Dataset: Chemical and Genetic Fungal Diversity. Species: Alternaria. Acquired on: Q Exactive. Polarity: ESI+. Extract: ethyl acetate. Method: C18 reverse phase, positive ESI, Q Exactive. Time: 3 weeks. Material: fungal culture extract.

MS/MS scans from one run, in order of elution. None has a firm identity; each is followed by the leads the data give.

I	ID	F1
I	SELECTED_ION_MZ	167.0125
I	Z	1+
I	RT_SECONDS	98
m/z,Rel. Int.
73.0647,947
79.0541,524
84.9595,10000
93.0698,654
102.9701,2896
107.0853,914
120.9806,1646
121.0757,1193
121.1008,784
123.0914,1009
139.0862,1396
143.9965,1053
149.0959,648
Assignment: Likely inorganic or metal-containing ion. This scan alone may not settle the call. Confidence 0.78.

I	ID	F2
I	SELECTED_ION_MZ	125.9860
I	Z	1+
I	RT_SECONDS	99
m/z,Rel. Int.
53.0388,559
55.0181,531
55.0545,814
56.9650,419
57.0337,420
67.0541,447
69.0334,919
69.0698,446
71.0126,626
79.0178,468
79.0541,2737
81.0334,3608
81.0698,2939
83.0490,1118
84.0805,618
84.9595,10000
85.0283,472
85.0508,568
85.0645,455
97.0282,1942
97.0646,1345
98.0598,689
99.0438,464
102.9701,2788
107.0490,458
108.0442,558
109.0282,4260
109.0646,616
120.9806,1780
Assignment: Not annotated.

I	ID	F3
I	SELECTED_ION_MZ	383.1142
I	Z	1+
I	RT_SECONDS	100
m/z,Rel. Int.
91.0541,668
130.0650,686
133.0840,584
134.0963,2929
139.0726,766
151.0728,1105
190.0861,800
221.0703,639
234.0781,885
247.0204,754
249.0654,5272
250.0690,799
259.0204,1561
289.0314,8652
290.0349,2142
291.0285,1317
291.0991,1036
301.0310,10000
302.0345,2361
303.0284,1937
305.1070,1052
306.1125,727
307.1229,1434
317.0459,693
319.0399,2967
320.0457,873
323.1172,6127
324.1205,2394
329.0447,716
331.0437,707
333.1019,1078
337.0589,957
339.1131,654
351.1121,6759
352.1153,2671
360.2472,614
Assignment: Small ions: 134.0963 C9H12N+, 130.0650 C9H8N+, 91.0541 C7H7+.

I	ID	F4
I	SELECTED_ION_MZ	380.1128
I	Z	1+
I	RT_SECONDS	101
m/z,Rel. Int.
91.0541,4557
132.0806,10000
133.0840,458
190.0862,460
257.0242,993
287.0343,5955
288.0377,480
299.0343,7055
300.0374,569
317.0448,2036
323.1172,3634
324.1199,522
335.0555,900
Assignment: Small ions: 132.0806 C9H10N+, 91.0541 C7H7+. Possible markers: 91.0541 (benzyl or tropylium). Formula candidates: C19H20ClN3NaO2+ 0.19.

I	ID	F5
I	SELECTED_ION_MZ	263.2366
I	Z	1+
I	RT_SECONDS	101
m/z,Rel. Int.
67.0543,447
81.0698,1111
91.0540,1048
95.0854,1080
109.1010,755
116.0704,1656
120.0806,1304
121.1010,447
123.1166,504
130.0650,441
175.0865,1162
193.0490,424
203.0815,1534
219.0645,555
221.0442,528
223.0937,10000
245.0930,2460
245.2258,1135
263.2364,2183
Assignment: Precursor loses H2O to 245.2258. Small ions: 123.1166 C9H15+, 109.1010 C8H13+, 95.0854 C7H11+, 91.0540 C7H7+, 81.0698 C6H9+.

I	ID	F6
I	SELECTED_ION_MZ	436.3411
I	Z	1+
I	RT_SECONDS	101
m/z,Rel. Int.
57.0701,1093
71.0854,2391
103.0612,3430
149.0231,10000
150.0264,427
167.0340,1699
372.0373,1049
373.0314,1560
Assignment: The ion is C26H46NO4+. This scan alone may not settle the call. Confidence 0.93.
Assigned peaks: m/z 57.0701 C4H9+ | m/z 71.0854 C5H11+ | m/z 149.0231 C8H5O3+ | m/z 167.0340 C8H7O4+

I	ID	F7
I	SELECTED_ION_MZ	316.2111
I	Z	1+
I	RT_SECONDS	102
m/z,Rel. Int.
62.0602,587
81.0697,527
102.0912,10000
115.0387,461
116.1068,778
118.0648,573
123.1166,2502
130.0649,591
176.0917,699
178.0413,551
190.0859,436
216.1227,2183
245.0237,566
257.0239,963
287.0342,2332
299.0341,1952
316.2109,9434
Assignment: [M+H]+ of C16H29NO5; a weak lead is COC(=O)CCC(=O)OCCN1C(C)(C)CC(O)CC1(C)C or something close to it. Confidence 0.51.
Assigned peaks: m/z 62.0602 C2H8NO+ | m/z 81.0697 C6H9+ | m/z 102.0912 C5H12NO+ | m/z 115.0387 C5H7O3+ | m/z 116.1068 C6H14NO+ | m/z 118.0648 C8H8N+ | m/z 123.1166 C9H15+ | m/z 130.0649 C9H8N+ | m/z 176.0917 C7H14NO4+ | m/z 216.1227 C10H18NO4+ | m/z 316.2109 C16H30NO5+ (precursor)
Ranked candidates for C16H29NO5 [M+H]+: COC(=O)CCC(=O)OCCN1C(C)(C)CC(O)CC1(C)C 12% | C=C(CC(=O)OC)OOCCN1C(C)(C)CC(O)CC1(C)C 3% | none of these 85%

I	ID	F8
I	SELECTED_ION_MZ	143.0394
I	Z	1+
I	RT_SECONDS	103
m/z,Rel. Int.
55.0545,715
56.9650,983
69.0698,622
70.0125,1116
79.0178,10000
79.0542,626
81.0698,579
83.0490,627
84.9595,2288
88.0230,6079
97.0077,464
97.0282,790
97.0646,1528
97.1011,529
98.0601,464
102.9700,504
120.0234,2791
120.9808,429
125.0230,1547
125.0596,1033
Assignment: Small ions: 97.0646 C6H9O+, 83.0490 C5H7O+, 81.0698 C6H9+, 79.0542 C6H7+, 69.0698 C5H9+.

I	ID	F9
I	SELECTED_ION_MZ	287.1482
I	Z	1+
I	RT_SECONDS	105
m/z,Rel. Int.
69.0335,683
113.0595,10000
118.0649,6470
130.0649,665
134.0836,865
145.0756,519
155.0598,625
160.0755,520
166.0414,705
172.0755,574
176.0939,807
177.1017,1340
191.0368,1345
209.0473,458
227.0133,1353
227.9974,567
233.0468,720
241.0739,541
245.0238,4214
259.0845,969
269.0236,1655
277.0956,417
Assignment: [M+H]+ of C14H22O6; best candidate, uncertain: C=C(C)C(=O)OCCOCCOCCOC(=O)C(=C)C.

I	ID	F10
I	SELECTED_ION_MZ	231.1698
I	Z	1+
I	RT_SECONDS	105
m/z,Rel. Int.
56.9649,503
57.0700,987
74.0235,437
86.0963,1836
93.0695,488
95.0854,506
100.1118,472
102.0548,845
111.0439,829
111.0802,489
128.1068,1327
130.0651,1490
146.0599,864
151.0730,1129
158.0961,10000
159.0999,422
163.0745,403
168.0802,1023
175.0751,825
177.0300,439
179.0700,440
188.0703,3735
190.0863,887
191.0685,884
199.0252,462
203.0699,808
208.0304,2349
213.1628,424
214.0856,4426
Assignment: Tentative composition C11H23N2O3+. This scan alone may not settle the call. Much of the strong signal is not assigned to this ion.

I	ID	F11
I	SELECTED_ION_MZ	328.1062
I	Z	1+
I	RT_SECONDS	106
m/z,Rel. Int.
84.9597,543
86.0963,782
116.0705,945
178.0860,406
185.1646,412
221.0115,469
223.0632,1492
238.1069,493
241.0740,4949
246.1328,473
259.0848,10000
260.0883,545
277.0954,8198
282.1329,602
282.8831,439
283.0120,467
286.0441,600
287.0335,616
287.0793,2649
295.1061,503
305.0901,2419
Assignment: Small ions: 116.0705 C5H10NO2+, 86.0963 C5H12N+.

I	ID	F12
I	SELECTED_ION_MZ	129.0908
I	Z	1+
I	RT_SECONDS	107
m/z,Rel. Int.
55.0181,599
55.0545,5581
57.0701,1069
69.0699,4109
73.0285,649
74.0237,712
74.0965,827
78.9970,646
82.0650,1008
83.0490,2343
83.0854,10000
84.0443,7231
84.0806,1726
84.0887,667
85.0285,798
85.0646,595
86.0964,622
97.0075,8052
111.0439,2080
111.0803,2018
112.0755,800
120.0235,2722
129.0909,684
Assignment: Precursor loses H2O to 111.0803, CH2O2 to 83.0854, C2H6O to 83.0490, C2H4O2 to 69.0699. Small ions: 111.0803 C7H11O+, 85.0646 C5H9O+, 85.0285 C4H5O2+, 84.0806 C5H10N+, 84.0443 C4H6NO+, 83.0854 C6H11+, 83.0490 C5H7O+, 82.0650 C5H8N+, 73.0285 C3H5O2+, 69.0699 C5H9+, 57.0701 C4H9+, 55.0545 C4H7+, 55.0181 C3H3O+. Possible markers: 84.0806 (lysine or pipecolate immonium), 84.0443 (glutamate or glutamine fragment).

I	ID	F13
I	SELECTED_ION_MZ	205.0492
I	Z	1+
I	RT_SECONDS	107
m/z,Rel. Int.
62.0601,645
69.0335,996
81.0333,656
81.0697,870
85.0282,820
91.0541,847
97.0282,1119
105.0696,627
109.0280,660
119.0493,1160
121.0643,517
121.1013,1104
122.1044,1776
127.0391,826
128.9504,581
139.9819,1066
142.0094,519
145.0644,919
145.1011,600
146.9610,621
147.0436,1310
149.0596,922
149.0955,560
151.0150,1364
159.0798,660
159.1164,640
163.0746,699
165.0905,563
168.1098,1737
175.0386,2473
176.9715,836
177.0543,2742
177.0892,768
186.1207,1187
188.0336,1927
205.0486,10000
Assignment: Tentative composition C11H9O4+.

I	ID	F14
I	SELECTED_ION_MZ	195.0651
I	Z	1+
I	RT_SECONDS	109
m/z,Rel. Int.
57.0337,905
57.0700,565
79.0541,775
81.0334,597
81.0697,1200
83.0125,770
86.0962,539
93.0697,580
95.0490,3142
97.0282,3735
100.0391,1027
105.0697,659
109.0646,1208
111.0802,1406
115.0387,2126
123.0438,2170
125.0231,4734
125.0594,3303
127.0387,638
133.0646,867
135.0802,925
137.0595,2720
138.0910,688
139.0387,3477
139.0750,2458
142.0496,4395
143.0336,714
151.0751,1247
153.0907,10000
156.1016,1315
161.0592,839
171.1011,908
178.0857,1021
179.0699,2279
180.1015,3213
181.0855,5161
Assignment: C10H11O4+; most likely C10H10O4 as [M+H]+. No structure assigned. Confidence 0.79.
Assigned peaks: m/z 57.0337 C3H5O+ | m/z 79.0541 C6H7+ | m/z 81.0334 C5H5O+ | m/z 81.0697 C6H9+ | m/z 83.0125 C4H3O2+ | m/z 93.0697 C7H9+ | m/z 95.0490 C6H7O+ | m/z 97.0282 C5H5O2+ | m/z 105.0697 C8H9+ | m/z 109.0646 C7H9O+ | m/z 111.0802 C7H11O+ | m/z 115.0387 C5H7O3+ | m/z 123.0438 C7H7O2+ | m/z 125.0231 C6H5O3+ | m/z 125.0594 C7H9O2+ | m/z 127.0387 C6H7O3+ | m/z 133.0646 C9H9O+ | m/z 137.0595 C8H9O2+ | m/z 139.0387 C7H7O3+ | m/z 139.0750 C8H11O2+ | m/z 143.0336 C6H7O4+ | m/z 151.0751 C9H11O2+

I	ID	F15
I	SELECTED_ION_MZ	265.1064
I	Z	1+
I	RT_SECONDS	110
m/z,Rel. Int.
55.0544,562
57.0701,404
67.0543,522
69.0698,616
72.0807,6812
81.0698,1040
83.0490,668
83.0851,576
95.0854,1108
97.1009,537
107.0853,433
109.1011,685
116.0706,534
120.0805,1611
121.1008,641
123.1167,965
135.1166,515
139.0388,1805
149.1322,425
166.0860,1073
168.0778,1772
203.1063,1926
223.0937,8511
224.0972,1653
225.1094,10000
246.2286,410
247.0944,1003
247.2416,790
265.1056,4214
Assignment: Small ions: 139.0388 C7H7O3+, 135.1166 C10H15+, 123.1167 C9H15+, 120.0805 C8H10N+, 116.0706 C5H10NO2+, 109.1011 C8H13+, 97.1009 C7H13+, 95.0854 C7H11+, 83.0851 C6H11+, 83.0490 C5H7O+, 81.0698 C6H9+, 72.0807 C4H10N+, 69.0698 C5H9+, 67.0543 C5H7+, 55.0544 C4H7+. Possible markers: 120.0805 (phenylalanine immonium).

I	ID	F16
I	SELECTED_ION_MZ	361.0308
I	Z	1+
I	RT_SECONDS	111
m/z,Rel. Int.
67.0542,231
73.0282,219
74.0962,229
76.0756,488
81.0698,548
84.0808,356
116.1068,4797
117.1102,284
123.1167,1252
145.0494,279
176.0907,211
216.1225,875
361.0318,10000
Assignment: Small ions: 145.0494 C6H9O4+, 123.1167 C9H15+, 116.1068 C6H14NO+, 84.0808 C5H10N+, 81.0698 C6H9+, 76.0756 C3H10NO+.
